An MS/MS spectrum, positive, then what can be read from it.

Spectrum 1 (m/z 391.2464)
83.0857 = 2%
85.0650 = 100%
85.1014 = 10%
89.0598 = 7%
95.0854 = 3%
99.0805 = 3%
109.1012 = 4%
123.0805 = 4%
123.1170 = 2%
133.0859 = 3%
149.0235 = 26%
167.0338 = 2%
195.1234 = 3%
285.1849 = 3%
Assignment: Formula candidates: C23H35O5+, score 0.43. By mass alone: 89.0598 C4H9O2+, 85.1014 C6H13+, 85.0650 C5H9O+. Eluted at 337 s.

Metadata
Source: Amycolatopsis
MS platform: Q-Exactive
Preparation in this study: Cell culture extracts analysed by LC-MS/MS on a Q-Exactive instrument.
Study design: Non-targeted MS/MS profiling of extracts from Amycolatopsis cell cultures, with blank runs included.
Material: cell culture extract
Method: Q-Exactive LC-MS/MS
Data set: Amycolatopsis Extracts
Keywords: Amycolatopsis, LC-MS/MS, extracts
